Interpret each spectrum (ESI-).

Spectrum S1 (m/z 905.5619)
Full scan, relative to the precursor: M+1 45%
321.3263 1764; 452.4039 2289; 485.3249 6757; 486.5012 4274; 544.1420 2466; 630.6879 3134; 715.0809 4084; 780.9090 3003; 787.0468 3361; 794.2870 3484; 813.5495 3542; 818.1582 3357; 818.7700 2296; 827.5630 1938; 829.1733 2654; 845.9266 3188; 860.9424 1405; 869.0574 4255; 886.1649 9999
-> Tentative composition C42H87N2O14P2-. This ion alone may not settle the call. Some main peaks are unassigned, so the spectrum may be mixed. Retention 5011 s. Energy setting: 35.

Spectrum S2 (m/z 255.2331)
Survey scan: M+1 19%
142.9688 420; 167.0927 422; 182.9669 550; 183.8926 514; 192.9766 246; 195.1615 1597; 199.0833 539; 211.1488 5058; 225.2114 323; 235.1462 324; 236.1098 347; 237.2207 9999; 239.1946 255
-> Tentative composition C16H31O2-. This scan alone may not settle the call. Retention 5011 s. Energy setting: 35.

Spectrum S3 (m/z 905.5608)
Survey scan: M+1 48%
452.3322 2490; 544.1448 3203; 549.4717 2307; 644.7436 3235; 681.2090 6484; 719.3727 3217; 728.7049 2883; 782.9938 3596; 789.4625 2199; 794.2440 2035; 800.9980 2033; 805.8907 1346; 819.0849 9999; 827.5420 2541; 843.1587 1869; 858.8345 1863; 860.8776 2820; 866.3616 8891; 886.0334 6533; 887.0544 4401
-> Tentative composition C42H87N2O14P2-. This ion alone may not settle the call. Some main peaks are unassigned, so the spectrum may be mixed. Retention 5015 s. Energy setting: 35.

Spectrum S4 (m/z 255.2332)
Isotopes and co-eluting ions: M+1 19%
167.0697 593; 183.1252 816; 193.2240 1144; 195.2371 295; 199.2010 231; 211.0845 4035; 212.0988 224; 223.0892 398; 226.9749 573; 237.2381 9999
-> Tentative composition C16H31O2-. This scan alone may not settle the call. Some main peaks are unassigned, so the spectrum may be mixed. Retention 5015 s. Energy setting: 35.

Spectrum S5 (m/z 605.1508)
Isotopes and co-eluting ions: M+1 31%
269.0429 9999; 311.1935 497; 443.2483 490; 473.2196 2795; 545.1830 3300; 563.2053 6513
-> The ion is C28H29O15-. Some main peaks are unassigned, so the spectrum may be mixed. Retention 5016 s. Energy setting: 35.

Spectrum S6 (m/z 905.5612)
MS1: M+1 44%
305.1243 394; 452.2313 7319; 453.4445 9999 C28H57N2O2-; 575.4573 555 C31H64N2O5P-; 676.0649 2012; 693.8759 1351; 712.3928 567; 730.2333 1799; 775.8917 1304; 810.4484 1837; 828.5042 1588; 841.9794 839; 844.5875 568; 872.3928 806; 886.0735 2602
-> Tentatively the lipid LPE 16:0 (C21H44NO7P, [2M-H]-). This ion alone may not settle the call. Confidence 0.61. Retention 5021 s. Energy setting: 35.

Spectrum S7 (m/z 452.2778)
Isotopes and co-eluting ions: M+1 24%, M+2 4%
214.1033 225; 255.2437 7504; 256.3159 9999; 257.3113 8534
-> Tentative composition C21H43NO7P-. This scan alone may not settle the call. Retention 5021 s. Energy setting: 35.

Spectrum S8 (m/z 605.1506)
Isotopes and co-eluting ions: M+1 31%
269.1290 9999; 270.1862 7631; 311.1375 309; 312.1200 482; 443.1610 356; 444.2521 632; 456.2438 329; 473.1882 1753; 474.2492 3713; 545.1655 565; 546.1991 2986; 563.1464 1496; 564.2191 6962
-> Tentative composition C28H29O15-. This scan alone may not settle the call. Some main peaks are unassigned, so the spectrum may be mixed. Retention 5025 s. Energy setting: 35.

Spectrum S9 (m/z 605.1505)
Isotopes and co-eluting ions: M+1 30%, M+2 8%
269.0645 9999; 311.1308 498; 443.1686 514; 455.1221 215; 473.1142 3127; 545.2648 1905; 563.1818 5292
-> Tentative composition C28H29O15-. This scan alone may not settle the call. Some main peaks are unassigned, so the spectrum may be mixed. Retention 5029 s. Energy setting: 35.

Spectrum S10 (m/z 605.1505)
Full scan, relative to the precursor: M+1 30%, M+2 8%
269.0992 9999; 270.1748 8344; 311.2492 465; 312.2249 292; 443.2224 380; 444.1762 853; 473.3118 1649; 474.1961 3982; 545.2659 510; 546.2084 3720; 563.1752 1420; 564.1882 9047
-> The ion is C28H29O15-. This scan alone may not settle the call. Some main peaks are unassigned, so the spectrum may be mixed. Retention 5030 s. Energy setting: 35.

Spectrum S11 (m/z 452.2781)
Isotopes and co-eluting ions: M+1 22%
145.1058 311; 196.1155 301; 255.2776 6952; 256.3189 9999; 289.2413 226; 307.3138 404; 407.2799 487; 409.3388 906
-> Tentative composition C21H43NO7P-. This scan alone may not settle the call. Some main peaks are unassigned, so the spectrum may be mixed. Retention 5036 s. Energy setting: 35.

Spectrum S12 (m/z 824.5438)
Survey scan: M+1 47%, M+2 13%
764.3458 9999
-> Tentative composition C45H79NO10P-. Some main peaks are unassigned, so the spectrum may be mixed. Retention 5041 s. Energy setting: 35.

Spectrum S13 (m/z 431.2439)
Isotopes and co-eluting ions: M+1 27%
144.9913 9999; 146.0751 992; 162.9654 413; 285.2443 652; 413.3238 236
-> Tentative composition C25H35O6-. Some main peaks are unassigned, so the spectrum may be mixed. Retention 5046 s. Energy setting: 35.

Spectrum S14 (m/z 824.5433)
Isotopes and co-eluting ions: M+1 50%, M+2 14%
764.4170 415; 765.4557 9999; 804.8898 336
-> Tentative composition C45H79NO10P-. Retention 5048 s. Energy setting: 35.

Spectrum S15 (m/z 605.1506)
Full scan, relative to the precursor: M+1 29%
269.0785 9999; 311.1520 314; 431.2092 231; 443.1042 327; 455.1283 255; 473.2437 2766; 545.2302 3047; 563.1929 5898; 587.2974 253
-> Tentative composition C28H29O15-. This scan alone may not settle the call. Some main peaks are unassigned, so the spectrum may be mixed. Retention 5052 s. Energy setting: 35.

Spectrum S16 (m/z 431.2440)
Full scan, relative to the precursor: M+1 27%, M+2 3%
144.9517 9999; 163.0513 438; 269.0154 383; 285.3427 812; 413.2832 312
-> The ion is C25H35O6-. This scan alone may not settle the call. Some main peaks are unassigned, so the spectrum may be mixed. Retention 5056 s. Energy setting: 35.

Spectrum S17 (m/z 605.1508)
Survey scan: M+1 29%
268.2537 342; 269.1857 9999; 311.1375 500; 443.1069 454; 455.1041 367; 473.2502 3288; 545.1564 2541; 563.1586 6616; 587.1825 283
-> Tentative composition C28H29O15-. This scan alone may not settle the call. Some main peaks are unassigned, so the spectrum may be mixed. Retention 5056 s. Energy setting: 35.

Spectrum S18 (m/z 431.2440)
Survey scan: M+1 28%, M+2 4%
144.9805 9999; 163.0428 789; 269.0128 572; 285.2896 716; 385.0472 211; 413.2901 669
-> The ion is C25H35O6-. This scan alone may not settle the call. Some main peaks are unassigned, so the spectrum may be mixed. Retention 5060 s. Energy setting: 35.

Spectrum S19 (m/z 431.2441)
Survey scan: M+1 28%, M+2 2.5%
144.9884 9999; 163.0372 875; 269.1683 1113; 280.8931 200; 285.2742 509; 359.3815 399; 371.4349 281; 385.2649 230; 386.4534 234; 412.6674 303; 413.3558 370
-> The ion is C25H35O6-. This scan alone may not settle the call. Some main peaks are unassigned, so the spectrum may be mixed. Retention 5065 s. Energy setting: 35.

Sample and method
Listed for the study as a whole: Petroselinum crispum, blank sample
Mass spectrometer: LTQ-FT (Thermo Fisher Scientific)
Sample: tissue: shoot; organism: Petroselinum crispum; cultivar: Paramount; treatment: greenhouse grown
Data set: LC-MS analysis of parsley
